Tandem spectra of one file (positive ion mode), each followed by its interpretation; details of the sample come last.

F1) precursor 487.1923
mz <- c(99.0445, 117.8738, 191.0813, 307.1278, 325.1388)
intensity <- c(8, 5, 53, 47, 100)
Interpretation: Ion C21H31N2O11+, likely [M+H]+ of C21H30N2O11; structure open. (p = 0.79). RT 225 s.
Peaks: 99.0445: C5H7O2+ | 191.0813: C10H11N2O2+ | 307.1278: C15H19N2O5+ | 325.1388: C15H21N2O6+

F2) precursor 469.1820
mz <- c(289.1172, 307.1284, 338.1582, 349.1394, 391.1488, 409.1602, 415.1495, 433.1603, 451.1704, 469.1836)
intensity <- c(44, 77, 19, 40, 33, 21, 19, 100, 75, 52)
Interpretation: Best ion formula, uncertain: C21H29N2O10+. Another ion of the same compound would help confirm this. (p = 0.77). RT 223 s.
Peaks: 289.1172: C15H17N2O4+ | 307.1284: C15H19N2O5+ | 349.1394: C17H21N2O6+ | 391.1488: C19H23N2O7+ (loss of C2H6O3) | 409.1602: C19H25N2O8+ (loss of C2H4O2) | 415.1495: C21H23N2O7+ (loss of 3 H2O) | 433.1603: C21H25N2O8+ (loss of 2 H2O) | 451.1704: C21H27N2O9+ (loss of H2O) | 469.1836: C21H29N2O10+ (precursor)

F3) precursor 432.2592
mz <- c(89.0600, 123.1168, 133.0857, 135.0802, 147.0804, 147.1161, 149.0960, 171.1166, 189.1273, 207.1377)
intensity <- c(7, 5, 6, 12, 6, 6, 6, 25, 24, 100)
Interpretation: Ion C21H38NO8+, likely [M+NH4]+ of C21H34O8; structure open. A better scan would help confirm this. (p = 0.88). RT 232 s.
Peaks: 89.0600: C4H9O2+ | 123.1168: C9H15+ | 133.0857: C6H13O3+ | 135.0802: C9H11O+ | 147.0804: C10H11O+ | 147.1161: C11H15+ | 149.0960: C10H13O+ | 171.1166: C13H15+ | 189.1273: C13H17O+ | 207.1377: C13H19O2+

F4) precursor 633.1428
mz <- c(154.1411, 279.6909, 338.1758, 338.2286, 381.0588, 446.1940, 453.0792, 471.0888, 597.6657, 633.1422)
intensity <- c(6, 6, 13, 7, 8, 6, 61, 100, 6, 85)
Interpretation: Tentatively Lutonarin, O=c1cc(-c2ccc(O)c(O)c2)oc2cc(OC3OC(CO)C(O)C(O)C3O)c(C3OC(CO)C(O)C(O)C3O)c(O)c12 or a related isomer (C27H30O16, [M+Na]+). Likely class: Flavonoids. (p = 0.52). RT 225 s.
Peaks: 381.0588: C18H14NaO8+ | 453.0792: C21H18NaO10+ | 471.0888: C21H20NaO11+ | 633.1422: C27H30NaO16+ (precursor)
Ranked candidates for C27H30O16 [M+Na]+: Lutonarin, O=c1cc(-c2ccc(O)c(O)c2)oc2cc(OC3OC(CO)C(O)C(O)C3O)c(C3OC(CO)C(O)C(O)C3O)c(O)c12: 19% | Meloside L, O=c1cc(-c2ccc(O)c(O)c2)oc2cc(O)c(C3OC(CO)C(O)C(O)C3OC3OC(CO)C(O)C(O)C3O)c(O)c12: 6% | 2''-O-Galactopyranosylorientin, O=c1cc(-c2ccc(O)c(O)c2)oc2c(C3OC(CO)C(O)C(O)C3OC3OC(CO)C(O)C(O)C3O)c(O)cc(O)c12: 4% | not listed: 71%

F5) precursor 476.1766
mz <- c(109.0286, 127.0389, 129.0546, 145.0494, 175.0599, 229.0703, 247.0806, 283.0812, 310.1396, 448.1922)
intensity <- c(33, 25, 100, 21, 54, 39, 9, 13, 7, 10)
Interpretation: Ion C20H30NO12+, likely [M+NH4]+ of C20H26O12; structure open. (p = 0.78). RT 225 s.
Peaks: 109.0286: C6H5O2+ | 127.0389: C6H7O3+ | 129.0546: C6H9O3+ | 145.0494: C6H9O4+ | 175.0599: C7H11O5+ | 229.0703: C10H13O6+ | 247.0806: C10H15O7+ | 283.0812: C13H15O7+

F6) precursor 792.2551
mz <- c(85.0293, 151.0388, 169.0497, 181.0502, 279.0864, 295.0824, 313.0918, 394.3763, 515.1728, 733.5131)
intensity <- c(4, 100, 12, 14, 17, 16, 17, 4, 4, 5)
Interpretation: Ion C33H46NO21+, likely [M+NH4]+ of C33H42O21; structure open. (p = 0.78). RT 232 s.
Peaks: 85.0293: C4H5O2+ | 151.0388: C8H7O3+ | 169.0497: C8H9O4+ | 181.0502: C9H9O4+ | 279.0864: C14H15O6+ | 295.0824: C14H15O7+ | 313.0918: C14H17O8+

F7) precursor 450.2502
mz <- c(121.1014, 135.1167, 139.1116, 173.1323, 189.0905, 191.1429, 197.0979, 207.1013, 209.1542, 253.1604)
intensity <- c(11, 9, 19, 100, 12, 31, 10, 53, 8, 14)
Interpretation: Fragments with one fitting formula: 173.1323 C13H17+, 135.1167 C10H15+, 121.1014 C9H13+. RT 223 s.

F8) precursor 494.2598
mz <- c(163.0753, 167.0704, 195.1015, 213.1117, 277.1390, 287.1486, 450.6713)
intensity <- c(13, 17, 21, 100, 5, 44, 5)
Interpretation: Ion C22H40NO11+, likely [M+NH4]+ of C22H36O11; structure open. (p = 0.76). RT 230 s.
Peaks: 163.0753: C10H11O2+ | 167.0704: C9H11O3+ | 195.1015: C11H15O3+ | 213.1117: C11H17O4+ | 287.1486: C14H23O6+

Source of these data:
Organism or sample type: Haworthiopsis reinwardtii
Acquired on: Orbitrap Fusion
This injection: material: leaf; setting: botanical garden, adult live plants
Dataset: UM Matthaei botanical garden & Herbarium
